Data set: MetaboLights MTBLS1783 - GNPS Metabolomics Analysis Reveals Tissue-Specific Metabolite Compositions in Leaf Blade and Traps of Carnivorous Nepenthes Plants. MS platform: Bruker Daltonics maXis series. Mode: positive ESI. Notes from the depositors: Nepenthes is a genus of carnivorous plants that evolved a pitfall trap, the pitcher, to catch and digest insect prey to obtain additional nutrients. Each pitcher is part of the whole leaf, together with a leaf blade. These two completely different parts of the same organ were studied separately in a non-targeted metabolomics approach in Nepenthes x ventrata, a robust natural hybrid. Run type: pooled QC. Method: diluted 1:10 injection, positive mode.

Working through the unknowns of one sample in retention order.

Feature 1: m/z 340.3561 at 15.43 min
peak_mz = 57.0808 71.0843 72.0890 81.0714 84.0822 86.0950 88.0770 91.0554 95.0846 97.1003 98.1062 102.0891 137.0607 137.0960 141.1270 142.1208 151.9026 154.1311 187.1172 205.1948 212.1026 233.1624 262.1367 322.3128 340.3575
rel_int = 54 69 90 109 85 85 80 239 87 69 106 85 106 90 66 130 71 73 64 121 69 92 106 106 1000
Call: Ion formula probably C22H46NO+. A better scan would help confirm this.

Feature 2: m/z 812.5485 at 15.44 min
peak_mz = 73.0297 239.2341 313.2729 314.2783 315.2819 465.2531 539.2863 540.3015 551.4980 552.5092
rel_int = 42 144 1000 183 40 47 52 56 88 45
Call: A weak lead: SQDG 32:0, C41H78O12S, [M+NH4]+.
Annotated peaks: 313.2729 = C19H37O3+ | 465.2531 = C22H41O8S+ | 539.2863 = C25H47O10S+ | 540.3015 = C24H46NO12+

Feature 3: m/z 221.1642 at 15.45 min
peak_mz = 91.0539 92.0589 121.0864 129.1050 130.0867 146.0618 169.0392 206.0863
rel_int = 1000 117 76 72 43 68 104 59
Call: Ion formula C13H21N2O+; adduct and structure open. A better scan would help confirm this.
Annotated peaks: 91.0539 = C7H7+

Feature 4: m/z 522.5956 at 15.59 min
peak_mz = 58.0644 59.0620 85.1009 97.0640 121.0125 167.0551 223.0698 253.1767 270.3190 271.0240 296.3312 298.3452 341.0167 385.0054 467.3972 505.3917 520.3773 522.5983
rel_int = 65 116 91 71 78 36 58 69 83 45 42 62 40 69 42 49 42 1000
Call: Ion formula probably C36H76N+.

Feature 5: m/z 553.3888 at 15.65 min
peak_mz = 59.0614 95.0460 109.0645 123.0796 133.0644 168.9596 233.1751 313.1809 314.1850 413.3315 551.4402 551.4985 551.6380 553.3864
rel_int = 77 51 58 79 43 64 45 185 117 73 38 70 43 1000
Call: Ion formula C30H58NaO5S+; adduct and structure open. This ion alone may not settle the call.

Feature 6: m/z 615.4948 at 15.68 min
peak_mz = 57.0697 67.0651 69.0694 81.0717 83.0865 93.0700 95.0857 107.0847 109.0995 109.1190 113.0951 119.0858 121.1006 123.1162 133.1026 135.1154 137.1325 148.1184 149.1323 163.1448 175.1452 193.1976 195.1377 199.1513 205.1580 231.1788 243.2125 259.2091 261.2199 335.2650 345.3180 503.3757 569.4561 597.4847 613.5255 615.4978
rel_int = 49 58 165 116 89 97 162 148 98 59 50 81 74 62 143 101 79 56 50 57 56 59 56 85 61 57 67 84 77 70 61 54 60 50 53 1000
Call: C39H67O5+; most likely C39H66O5 as [M+H]+. No structure assigned.

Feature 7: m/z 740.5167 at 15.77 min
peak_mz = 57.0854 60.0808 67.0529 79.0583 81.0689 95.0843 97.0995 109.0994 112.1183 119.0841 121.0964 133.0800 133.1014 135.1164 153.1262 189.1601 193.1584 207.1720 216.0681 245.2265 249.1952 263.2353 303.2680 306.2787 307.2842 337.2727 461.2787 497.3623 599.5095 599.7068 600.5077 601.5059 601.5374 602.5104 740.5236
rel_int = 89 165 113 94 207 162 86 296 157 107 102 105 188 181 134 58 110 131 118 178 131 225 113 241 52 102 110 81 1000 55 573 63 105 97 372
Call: Ion formula probably C41H75NO8P+.

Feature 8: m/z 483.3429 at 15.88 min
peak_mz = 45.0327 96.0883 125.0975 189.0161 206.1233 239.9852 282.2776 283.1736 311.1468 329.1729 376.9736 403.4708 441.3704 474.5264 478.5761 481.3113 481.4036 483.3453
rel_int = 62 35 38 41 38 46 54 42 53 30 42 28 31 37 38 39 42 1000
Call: Ion formula C29H48NaO4+; adduct and structure open. This ion alone may not settle the call.

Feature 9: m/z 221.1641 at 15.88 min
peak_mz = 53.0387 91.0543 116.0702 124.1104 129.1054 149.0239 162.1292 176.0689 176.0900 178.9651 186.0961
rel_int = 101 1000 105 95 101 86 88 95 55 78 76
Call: C13H21N2O+; most likely C13H20N2O as [M+H]+. No structure assigned.
Ranked candidates for C13H20N2O [M+H]+: CC(=O)NCCCCNCc1ccccc1 (in silico) (20%) | other (80%)
Annotated peaks: 53.0387 = C4H5+ | 91.0543 = C7H7+

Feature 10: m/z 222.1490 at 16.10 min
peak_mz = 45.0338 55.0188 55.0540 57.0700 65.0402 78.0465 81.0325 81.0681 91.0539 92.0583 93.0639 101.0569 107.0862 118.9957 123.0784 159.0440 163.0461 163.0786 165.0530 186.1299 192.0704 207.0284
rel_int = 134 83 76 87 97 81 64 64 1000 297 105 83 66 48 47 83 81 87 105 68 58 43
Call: Ion formula probably C13H20NO2+.
Annotated peaks: 45.0338 = C2H5O+ | 55.0188 = C3H3O+ | 55.0540 = C4H7+ | 57.0700 = C4H9+ | 81.0325 = C5H5O+ | 91.0539 = C7H7+ | 107.0862 = C8H11+

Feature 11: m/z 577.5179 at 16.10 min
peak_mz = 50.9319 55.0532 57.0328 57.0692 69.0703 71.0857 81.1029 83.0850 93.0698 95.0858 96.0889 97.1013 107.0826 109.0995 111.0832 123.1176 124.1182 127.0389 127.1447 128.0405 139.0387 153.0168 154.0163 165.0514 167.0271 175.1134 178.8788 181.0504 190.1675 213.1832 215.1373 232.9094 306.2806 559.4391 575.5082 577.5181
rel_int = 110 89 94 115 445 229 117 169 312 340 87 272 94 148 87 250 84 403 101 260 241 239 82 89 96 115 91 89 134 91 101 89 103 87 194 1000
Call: Ion formula probably C37H69O4+.

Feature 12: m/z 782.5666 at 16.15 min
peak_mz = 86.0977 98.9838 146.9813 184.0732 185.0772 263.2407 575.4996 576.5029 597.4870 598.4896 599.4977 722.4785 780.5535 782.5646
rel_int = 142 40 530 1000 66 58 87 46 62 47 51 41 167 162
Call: Ion formula probably C44H81NO8P+. Class: Glycerophospholipids.
Annotated peaks: 98.9838 = H4O4P+ | 184.0732 = C5H15NO4P+ | 575.4996 = C37H67O4+ | 782.5646 = C44H81NO8P+ (precursor)

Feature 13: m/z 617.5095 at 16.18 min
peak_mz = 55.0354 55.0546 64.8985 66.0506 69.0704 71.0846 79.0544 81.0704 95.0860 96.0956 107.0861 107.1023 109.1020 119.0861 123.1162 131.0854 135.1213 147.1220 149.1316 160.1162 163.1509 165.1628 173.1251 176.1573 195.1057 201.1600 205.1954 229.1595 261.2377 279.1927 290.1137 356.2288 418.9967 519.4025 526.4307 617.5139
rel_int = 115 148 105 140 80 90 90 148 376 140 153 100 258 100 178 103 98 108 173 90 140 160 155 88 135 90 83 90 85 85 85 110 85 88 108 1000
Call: C39H69O5+; most likely C39H68O5 as [M+H]+. No structure assigned.
Annotated peaks: 55.0546 = C4H7+ | 69.0704 = C5H9+ | 71.0846 = C5H11+ | 79.0544 = C6H7+ | 81.0704 = C6H9+ | 95.0860 = C7H11+ | 107.0861 = C8H11+ | 109.1020 = C8H13+ | 119.0861 = C9H11+ | 123.1162 = C9H15+ | 131.0854 = C10H11+ | 149.1316 = C11H17+ | 165.1628 = C12H21+ | 205.1954 = C15H25+ | 229.1595 = C16H21O+ | 519.4025 = C32H55O5+ (C7H14 lost) | 617.5139 = C39H69O5+ (precursor)

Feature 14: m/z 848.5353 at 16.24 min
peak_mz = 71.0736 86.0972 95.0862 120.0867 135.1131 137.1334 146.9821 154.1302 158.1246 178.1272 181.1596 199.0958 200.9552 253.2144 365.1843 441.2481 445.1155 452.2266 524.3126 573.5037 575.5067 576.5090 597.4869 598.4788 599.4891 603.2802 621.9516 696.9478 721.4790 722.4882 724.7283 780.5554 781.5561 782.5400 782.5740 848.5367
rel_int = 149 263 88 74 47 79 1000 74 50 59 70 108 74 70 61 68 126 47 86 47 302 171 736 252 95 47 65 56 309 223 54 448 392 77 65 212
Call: By mass alone: 95.0862 C7H11+, 86.0972 C5H12N+. Often a marker: 86.0972 (leucine or isoleucine immonium); isomers are possible.

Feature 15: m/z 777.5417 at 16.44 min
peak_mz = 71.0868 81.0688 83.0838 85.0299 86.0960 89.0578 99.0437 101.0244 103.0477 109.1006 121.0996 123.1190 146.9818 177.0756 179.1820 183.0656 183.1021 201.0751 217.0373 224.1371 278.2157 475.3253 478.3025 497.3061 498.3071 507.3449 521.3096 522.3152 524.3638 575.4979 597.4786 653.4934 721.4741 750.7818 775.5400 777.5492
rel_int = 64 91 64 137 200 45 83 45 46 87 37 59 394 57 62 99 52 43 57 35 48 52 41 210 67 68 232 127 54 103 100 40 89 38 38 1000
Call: Losses from the precursor: C6H12O6 to 597.4786. By mass alone: 109.1006 C8H13+, 86.0960 C5H12N+. Often a marker: 86.0960 (leucine or isoleucine immonium); isomers are possible.
